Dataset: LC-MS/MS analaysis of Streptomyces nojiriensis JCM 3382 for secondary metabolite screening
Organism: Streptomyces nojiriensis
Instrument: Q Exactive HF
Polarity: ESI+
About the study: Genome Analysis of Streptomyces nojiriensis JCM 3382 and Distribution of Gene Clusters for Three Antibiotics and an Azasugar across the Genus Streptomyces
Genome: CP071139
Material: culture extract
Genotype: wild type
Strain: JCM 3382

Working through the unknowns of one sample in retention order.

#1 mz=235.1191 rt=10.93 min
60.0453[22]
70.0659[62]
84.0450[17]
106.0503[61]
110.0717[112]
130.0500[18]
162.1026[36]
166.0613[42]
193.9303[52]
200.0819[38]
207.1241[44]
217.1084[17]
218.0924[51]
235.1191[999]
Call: Likely Cyclo(his-pro), O=C1C(Cc2cnc[nH]2)N=C(O)C2CCCN12 (C11H14N4O2, [M+H]+). Class: Carboxylic acids and derivatives.
Annotated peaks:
  60.0453: C2H6NO+
  70.0659: C4H8N+ pyrrolinium (proline/pyrrolidine immonium)
  84.0450: C4H6NO+
  110.0717: C5H8N3+ histidine immonium
  162.1026: C9H12N3+
  166.0613: C7H8N3O2+
  200.0819: C11H10N3O+
  207.1241: C10H15N4O+
  217.1084: C11H13N4O+
  218.0924: C11H12N3O2+
  235.1191: precursor
Possible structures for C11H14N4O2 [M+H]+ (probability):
  Cyclo(his-pro), O=C1C(Cc2cnc[nH]2)N=C(O)C2CCCN12, p=0.75
  none of these, p=0.25

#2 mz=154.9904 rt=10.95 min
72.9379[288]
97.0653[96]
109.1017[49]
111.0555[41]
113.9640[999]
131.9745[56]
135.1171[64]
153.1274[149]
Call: Reads as iron adduct ion (FeC4H7N2O+).

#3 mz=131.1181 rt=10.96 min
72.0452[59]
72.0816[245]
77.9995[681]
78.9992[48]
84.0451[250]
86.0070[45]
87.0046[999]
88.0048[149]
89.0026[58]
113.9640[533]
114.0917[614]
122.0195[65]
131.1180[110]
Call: C6H15N2O+; most likely C6H14N2O as [M+H]+. No structure assigned. Much of the strong signal is not assigned to this ion.

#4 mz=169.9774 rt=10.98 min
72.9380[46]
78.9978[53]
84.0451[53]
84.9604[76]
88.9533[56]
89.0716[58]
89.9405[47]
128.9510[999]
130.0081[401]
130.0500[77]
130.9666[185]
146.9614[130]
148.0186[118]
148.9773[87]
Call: Reads as inorganic or metal-containing ion.

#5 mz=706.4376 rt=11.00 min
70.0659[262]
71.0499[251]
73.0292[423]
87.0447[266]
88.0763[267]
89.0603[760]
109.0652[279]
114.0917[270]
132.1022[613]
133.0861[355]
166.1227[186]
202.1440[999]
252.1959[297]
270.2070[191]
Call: Ranked ion formulas (unconfirmed): C35H64NO13+ 0.62. If C35H64NO13+: fragment formulas: 270.2070 C15H28NO3+, 252.1959 C15H26NO2+, 202.1440 C10H20NO3+, 166.1227 C10H16NO+, 133.0861 C6H13O3+, 109.0652 C7H9O+, 89.0603 C4H9O2+, 87.0447 C4H7O2+, 73.0292 C3H5O2+, 71.0499 C4H7O+.

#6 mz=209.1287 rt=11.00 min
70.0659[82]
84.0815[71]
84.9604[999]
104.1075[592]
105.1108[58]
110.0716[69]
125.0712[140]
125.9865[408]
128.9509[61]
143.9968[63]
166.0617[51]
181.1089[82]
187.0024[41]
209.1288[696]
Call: Best ion formula, uncertain: C11H17N2O2+. Another ion of the same compound would help confirm this.

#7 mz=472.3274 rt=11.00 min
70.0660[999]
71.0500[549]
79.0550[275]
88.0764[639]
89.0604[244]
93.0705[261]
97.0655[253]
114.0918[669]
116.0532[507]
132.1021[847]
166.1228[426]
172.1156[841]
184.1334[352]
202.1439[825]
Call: Fragments with one fitting formula: 166.1228 C10H16NO+, 132.1021 C6H14NO2+, 114.0918 C6H12NO+, 97.0655 C6H9O+, 93.0705 C7H9+, 89.0604 C4H9O2+, 88.0764 C4H10NO+. Often a marker: 89.0604 (polyethylene glycol unit); isomers are possible.

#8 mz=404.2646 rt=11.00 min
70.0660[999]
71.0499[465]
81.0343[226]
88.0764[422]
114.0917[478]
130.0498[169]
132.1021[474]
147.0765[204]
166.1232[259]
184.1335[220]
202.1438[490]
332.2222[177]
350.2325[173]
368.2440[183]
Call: C20H38NO7+; most likely C20H37NO7 as [M+H]+. No structure assigned.
Annotated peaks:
  70.0660: C4H8N+
  71.0499: C4H7O+
  81.0343: C5H5O+
  88.0764: C4H10NO+
  114.0917: C6H12NO+
  130.0498: C5H8NO3+
  132.1021: C6H14NO2+
  166.1232: C10H16NO+
  184.1335: C10H18NO2+
  202.1438: C10H20NO3+
  332.2222: C20H30NO3+
  368.2440: C20H34NO5+

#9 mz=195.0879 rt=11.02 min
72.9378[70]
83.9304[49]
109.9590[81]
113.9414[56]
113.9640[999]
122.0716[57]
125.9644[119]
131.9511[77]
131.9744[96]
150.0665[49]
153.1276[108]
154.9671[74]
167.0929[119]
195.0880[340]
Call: Best ion formula, uncertain: C8H11N4O2+. The call may need more than this one scan. Much of the strong signal is not assigned to this ion.

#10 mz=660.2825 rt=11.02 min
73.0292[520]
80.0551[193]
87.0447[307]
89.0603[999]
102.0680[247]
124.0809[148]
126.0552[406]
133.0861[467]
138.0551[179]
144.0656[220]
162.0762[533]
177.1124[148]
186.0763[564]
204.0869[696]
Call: Fragments with one fitting formula: 162.0762 C6H12NO4+, 144.0656 C6H10NO3+, 138.0551 C7H8NO2+, 133.0861 C6H13O3+, 126.0552 C6H8NO2+, 89.0603 C4H9O2+, 87.0447 C4H7O2+. Often a marker: 133.0861 (polyethylene glycol unit), 89.0603 (polyethylene glycol unit); isomers are possible.

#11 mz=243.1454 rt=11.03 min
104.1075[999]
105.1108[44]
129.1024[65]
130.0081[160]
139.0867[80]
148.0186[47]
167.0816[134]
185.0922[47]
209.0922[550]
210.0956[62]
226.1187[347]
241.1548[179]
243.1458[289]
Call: Ranked ion formulas (unconfirmed): C10H19N4O3+ 0.91. The first would be C10H18N4O3 as [M+H]+. If C10H19N4O3+: fragment formulas: 226.1187 C10H16N3O3+, 185.0922 C8H13N2O3+, 167.0816 C8H11N2O2+, 139.0867 C7H11N2O+, 129.1024 C6H13N2O+, 104.1075 C5H14NO+. Neutral losses: NH3 to 226.1187.

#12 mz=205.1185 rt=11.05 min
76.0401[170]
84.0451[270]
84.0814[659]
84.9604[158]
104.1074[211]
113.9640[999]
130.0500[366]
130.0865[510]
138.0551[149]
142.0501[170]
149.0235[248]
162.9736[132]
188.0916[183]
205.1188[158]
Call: C8H17N2O4+; most likely C8H16N2O4 as [M+H]+. No structure assigned.
Annotated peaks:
  76.0401: C2H6NO2+
  84.0451: C4H6NO+
  84.0814: C5H10N+
  104.1074: C5H14NO+
  130.0500: C5H8NO3+
  130.0865: C6H12NO2+
  138.0551: C7H8NO2+
  142.0501: C6H8NO3+
  188.0916: C8H14NO4+
  205.1188: precursor

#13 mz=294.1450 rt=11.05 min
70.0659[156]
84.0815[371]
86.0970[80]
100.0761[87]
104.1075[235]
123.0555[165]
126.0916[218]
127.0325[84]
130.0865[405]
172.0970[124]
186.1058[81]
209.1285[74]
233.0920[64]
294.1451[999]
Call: Best ion formula, uncertain: C14H20N3O4+.
Annotated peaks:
  70.0659: C4H8N+
  84.0815: C5H10N+
  86.0970: C5H12N+
  100.0761: C5H10NO+
  104.1075: C5H14NO+
  123.0555: C6H7N2O+
  126.0916: C7H12NO+
  130.0865: C6H12NO2+
  172.0970: C8H14NO3+
  209.1285: C11H17N2O2+
  233.0920: C12H13N2O3+
  294.1451: precursor

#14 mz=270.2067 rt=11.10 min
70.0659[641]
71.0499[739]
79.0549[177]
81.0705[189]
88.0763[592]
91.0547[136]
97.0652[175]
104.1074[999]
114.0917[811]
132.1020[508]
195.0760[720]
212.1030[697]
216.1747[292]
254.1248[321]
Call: Best ion formula, uncertain: C15H28NO3+.
Annotated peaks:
  70.0659: C4H8N+
  71.0499: C4H7O+
  79.0549: C6H7+
  81.0705: C6H9+
  88.0763: C4H10NO+
  91.0547: C7H7+
  97.0652: C6H9O+
  104.1074: C5H14NO+
  114.0917: C6H12NO+
  132.1020: C6H14NO2+
  216.1747: C15H22N+

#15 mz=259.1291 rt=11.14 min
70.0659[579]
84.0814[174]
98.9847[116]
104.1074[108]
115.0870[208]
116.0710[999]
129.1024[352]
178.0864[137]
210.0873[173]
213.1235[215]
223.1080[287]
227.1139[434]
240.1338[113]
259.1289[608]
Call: C11H19N2O5+; most likely C11H18N2O5 as [M+H]+. No structure assigned.
Annotated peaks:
  70.0659: C4H8N+
  84.0814: C5H10N+
  104.1074: C5H14NO+
  115.0870: C5H11N2O+
  116.0710: C5H10NO2+
  129.1024: C6H13N2O+
  178.0864: C10H12NO2+
  213.1235: C10H17N2O3+
  223.1080: C11H15N2O3+
  259.1289: precursor

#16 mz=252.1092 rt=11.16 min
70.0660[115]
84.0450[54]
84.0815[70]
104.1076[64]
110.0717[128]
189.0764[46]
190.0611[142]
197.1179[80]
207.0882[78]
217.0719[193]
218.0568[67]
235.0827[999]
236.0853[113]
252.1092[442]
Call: C10H14N5O3+; most likely C10H13N5O3 as [M+H]+. No structure assigned.
Annotated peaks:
  70.0660: C4H8N+
  84.0450: C4H6NO+
  84.0815: C5H10N+
  110.0717: C5H8N3+
  190.0611: C9H8N3O2+
  207.0882: C9H11N4O2+
  217.0719: C10H9N4O2+
  235.0827: C10H11N4O3+
  252.1092: precursor
Possible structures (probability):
  NC(=O)CC1NC(=O)C(Cc2cnc[nH]2)NC1=O as [M+H]+ (in silico), p=0.20
  Asparaginyl-Histidine, NC(=O)CC(N)C(=O)NC(Cc1c[nH]cn1)C(=O)O as [M+H-H2O]+, p=0.04
  none of these, p=0.76

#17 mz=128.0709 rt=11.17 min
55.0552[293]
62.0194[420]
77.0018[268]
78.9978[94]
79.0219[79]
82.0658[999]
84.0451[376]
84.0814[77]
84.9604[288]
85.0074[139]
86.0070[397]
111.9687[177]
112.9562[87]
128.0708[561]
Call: Best ion formula, uncertain: C6H10NO2+. The call may need more than this one scan.

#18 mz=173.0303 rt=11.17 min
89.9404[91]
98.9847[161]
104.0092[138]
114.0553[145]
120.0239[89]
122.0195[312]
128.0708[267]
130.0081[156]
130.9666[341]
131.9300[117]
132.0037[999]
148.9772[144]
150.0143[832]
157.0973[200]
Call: Unassigned.

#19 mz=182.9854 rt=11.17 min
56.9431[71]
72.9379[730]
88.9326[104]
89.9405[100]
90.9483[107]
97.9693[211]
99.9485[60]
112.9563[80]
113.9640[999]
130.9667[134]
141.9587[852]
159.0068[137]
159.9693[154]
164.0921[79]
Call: Reads as inorganic or metal-containing ion.

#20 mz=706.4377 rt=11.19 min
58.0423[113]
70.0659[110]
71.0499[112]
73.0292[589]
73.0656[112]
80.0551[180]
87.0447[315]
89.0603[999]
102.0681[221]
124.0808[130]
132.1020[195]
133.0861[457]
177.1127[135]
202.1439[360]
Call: Fragments with one fitting formula: 133.0861 C6H13O3+, 132.1020 C6H14NO2+, 89.0603 C4H9O2+, 87.0447 C4H7O2+. Often a marker: 133.0861 (polyethylene glycol unit), 89.0603 (polyethylene glycol unit); isomers are possible.

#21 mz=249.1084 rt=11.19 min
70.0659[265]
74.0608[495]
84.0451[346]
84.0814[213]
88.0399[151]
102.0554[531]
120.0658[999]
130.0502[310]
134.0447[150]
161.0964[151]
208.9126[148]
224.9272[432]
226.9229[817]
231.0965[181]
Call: [M+H]+ of C9H16N2O6; a weak lead is gamma-glutamylthreonine, CC(O)C(NC(=O)CCC(N)C(=O)O)C(=O)O or something close to it.
Annotated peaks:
  70.0659: C4H8N+
  74.0608: C3H8NO+
  84.0451: C4H6NO+
  84.0814: C5H10N+
  88.0399: C3H6NO2+
  102.0554: C4H8NO2+
  120.0658: C4H10NO3+
  130.0502: C5H8NO3+
  134.0447: C4H8NO4+
Possible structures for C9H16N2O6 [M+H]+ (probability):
  gamma-glutamylthreonine, CC(O)C(NC(=O)CCC(N)C(=O)O)C(=O)O, p=0.36
  none of these, p=0.64

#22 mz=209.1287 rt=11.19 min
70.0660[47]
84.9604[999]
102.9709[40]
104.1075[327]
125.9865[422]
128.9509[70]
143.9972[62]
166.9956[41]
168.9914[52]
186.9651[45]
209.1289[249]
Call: Best ion formula, uncertain: C11H17N2O2+. Another ion of the same compound would help confirm this. Much of the strong signal is not assigned to this ion.

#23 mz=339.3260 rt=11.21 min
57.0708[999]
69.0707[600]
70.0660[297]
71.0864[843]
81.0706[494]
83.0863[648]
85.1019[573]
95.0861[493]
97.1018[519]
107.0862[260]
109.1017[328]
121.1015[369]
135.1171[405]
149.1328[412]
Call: Fragments with one fitting formula: 135.1171 C10H15+, 121.1015 C9H13+, 109.1017 C8H13+, 107.0862 C8H11+, 97.1018 C7H13+, 95.0861 C7H11+, 85.1019 C6H13+.

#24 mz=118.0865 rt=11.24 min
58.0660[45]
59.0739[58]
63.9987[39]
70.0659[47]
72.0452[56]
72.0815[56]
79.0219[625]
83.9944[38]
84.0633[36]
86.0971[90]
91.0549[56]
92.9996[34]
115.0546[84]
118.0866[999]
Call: Best ion formula, uncertain: C5H12NO2+.

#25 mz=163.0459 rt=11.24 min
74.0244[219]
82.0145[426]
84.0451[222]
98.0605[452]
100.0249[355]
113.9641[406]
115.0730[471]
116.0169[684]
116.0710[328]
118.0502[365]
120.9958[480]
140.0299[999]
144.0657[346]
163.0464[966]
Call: Fragments with one fitting formula: 118.0502 C4H8NO3+.

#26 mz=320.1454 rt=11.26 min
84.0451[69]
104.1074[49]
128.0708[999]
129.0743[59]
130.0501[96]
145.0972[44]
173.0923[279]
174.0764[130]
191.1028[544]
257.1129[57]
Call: [M+H]+ of C12H21N3O7; a weak lead is gamma-glutamyl-meso-diaminopimelic acid, NC(CCCC(NC(=O)CCC(N)C(=O)O)C(=O)O)C(=O)O or something close to it.
Annotated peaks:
  84.0451: C4H6NO+
  104.1074: C5H14NO+
  128.0708: C6H10NO2+
  130.0501: C5H8NO3+
  145.0972: C6H13N2O2+
  173.0923: C7H13N2O3+
  174.0764: C7H12NO4+
  191.1028: C7H15N2O4+
  257.1129: C11H17N2O5+
Possible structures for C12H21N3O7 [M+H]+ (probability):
  gamma-glutamyl-meso-diaminopimelic acid, NC(CCCC(NC(=O)CCC(N)C(=O)O)C(=O)O)C(=O)O, p=0.26
  none of these, p=0.74

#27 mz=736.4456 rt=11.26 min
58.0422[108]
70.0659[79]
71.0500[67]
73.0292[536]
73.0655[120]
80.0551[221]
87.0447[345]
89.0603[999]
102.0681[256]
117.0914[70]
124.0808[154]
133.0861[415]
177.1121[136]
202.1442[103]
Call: Fragments with one fitting formula: 133.0861 C6H13O3+, 117.0914 C6H13O2+, 89.0603 C4H9O2+, 87.0447 C4H7O2+. Often a marker: 133.0861 (polyethylene glycol unit), 89.0603 (polyethylene glycol unit); isomers are possible.

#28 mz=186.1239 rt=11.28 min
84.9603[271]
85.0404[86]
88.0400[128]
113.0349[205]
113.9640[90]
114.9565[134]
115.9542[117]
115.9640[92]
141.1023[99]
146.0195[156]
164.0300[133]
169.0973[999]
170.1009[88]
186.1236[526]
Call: Best ion formula, uncertain: C8H16N3O2+.
Annotated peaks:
  85.0404: C3H5N2O+
  88.0400: C3H6NO2+
  113.0349: C4H5N2O2+
  141.1023: C7H13N2O+
  169.0973: C8H13N2O2+
  186.1236: precursor

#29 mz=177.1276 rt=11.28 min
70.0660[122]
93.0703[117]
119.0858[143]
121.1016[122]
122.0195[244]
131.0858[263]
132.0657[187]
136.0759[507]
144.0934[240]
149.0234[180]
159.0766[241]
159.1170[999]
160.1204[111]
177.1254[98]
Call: Neutral losses: H2O to 159.1170, C2H6O to 131.0858. Fragments with one fitting formula: 159.1170 C12H15+, 131.0858 C10H11+, 121.1016 C9H13+, 119.0858 C9H11+, 93.0703 C7H9+.
